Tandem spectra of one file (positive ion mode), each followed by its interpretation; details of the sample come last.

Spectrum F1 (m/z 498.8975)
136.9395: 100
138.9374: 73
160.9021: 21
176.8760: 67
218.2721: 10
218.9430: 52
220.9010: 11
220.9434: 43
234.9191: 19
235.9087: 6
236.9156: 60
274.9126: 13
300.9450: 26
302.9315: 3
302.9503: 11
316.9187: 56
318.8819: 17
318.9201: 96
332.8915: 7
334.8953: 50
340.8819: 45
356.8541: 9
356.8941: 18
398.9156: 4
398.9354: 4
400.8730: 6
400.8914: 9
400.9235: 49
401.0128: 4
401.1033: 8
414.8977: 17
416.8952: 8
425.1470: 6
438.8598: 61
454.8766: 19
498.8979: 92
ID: Likely inorganic or metal-containing ion. (p = 0.80). RT = 0.5 min

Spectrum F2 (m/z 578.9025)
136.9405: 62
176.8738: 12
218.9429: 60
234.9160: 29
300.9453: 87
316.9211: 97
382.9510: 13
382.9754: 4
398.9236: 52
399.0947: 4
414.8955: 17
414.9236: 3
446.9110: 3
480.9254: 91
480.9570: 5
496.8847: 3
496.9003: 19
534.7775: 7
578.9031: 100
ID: Likely inorganic or metal-containing ion. (p = 0.80). RT = 0.5 min

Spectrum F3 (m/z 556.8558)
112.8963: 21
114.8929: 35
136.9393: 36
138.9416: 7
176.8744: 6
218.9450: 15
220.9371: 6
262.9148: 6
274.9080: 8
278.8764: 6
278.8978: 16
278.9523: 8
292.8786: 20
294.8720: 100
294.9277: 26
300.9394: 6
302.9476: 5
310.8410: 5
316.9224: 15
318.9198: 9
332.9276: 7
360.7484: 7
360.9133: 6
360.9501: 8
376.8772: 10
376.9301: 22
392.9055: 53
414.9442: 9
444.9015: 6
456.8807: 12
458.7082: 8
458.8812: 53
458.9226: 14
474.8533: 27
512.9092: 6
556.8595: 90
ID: Likely inorganic or metal-containing ion. (p = 0.80). RT = 0.4 min

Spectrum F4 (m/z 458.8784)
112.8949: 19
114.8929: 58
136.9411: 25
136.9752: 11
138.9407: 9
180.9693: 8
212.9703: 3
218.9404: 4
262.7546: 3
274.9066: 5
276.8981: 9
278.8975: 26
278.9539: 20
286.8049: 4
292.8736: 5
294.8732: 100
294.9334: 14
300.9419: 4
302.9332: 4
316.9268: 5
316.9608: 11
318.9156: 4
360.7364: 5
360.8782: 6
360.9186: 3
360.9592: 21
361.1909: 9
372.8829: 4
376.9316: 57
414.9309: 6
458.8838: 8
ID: Likely inorganic or metal-containing ion. (p = 0.80). RT = 0.4 min

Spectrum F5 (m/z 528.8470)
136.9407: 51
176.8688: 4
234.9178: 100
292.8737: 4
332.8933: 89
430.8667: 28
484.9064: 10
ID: Likely inorganic or metal-containing ion. (p = 0.80). RT = 0.5 min

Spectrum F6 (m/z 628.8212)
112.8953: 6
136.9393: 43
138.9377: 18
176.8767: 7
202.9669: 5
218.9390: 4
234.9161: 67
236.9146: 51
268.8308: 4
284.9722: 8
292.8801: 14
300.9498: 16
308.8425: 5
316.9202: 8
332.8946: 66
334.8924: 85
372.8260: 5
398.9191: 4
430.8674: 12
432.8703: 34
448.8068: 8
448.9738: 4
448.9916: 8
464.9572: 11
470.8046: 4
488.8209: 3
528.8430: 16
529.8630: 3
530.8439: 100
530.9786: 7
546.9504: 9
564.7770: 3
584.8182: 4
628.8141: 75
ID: Likely inorganic or metal-containing ion. (p = 0.80). RT = 0.4 min

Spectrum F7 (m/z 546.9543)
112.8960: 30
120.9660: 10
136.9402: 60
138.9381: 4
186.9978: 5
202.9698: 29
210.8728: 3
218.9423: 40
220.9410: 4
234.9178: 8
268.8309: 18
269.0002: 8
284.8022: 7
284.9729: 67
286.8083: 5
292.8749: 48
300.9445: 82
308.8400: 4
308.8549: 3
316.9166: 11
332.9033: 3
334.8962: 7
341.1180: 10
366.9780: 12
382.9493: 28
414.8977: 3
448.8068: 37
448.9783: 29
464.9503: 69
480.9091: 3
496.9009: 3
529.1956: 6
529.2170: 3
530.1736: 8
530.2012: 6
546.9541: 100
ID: Likely inorganic or metal-containing ion. (p = 0.80). RT = 0.4 min

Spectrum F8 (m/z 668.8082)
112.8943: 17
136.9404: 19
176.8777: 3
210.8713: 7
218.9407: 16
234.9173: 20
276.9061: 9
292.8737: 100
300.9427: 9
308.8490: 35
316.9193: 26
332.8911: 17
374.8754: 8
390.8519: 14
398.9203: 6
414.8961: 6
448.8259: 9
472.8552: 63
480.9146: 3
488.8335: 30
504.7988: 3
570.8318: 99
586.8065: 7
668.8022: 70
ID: Likely inorganic or metal-containing ion. (p = 0.80). RT = 0.4 min

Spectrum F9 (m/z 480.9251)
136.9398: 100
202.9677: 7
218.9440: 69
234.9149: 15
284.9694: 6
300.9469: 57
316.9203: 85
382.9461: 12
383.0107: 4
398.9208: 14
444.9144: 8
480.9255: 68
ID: Likely inorganic or metal-containing ion. (p = 0.80). RT = 0.5 min

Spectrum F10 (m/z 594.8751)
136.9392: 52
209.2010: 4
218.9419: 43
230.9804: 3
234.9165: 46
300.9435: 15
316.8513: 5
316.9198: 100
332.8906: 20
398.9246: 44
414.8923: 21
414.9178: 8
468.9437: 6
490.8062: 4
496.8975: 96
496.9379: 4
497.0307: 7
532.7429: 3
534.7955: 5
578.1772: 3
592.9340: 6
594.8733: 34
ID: Likely inorganic or metal-containing ion. (p = 0.80). RT = 0.5 min

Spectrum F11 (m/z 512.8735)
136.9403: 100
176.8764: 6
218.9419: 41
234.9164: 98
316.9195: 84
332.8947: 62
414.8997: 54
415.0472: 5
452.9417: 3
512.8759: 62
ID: Likely inorganic or metal-containing ion. (p = 0.80). RT = 0.5 min

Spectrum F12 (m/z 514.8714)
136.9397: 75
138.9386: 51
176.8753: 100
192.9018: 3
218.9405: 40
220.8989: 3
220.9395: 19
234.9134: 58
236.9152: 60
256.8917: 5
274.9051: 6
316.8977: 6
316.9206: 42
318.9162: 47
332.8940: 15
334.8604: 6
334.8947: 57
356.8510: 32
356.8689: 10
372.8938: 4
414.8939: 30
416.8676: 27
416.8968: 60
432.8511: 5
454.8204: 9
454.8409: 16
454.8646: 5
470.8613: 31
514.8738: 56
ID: Likely inorganic or metal-containing ion. (p = 0.80). RT = 0.5 min

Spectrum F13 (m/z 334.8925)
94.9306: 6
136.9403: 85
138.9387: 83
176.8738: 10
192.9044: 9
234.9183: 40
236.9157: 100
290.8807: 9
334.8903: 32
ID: Likely inorganic or metal-containing ion. (p = 0.80). RT = 0.5 min

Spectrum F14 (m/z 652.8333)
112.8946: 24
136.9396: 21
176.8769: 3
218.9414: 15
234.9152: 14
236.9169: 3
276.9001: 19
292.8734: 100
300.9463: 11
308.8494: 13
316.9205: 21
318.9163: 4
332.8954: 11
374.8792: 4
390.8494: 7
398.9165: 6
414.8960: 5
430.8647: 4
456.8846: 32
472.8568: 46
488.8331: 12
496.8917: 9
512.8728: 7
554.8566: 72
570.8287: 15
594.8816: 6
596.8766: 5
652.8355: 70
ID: Likely inorganic or metal-containing ion. (p = 0.80). RT = 0.4 min

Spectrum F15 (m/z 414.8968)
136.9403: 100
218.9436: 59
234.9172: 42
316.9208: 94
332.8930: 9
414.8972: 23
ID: Likely inorganic or metal-containing ion. (p = 0.80). RT = 0.5 min

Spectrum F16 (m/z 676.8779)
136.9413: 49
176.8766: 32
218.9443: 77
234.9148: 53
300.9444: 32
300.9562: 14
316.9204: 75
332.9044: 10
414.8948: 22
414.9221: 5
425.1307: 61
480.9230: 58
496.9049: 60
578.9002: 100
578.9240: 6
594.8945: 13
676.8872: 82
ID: Likely inorganic or metal-containing ion. A better scan would help confirm this. (p = 0.76). RT = 0.5 min

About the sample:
Organism or sample type: Homo sapiens
Sample: clinical group: healthy control; material: fasted plasma; method: positive mode QTOF
Study: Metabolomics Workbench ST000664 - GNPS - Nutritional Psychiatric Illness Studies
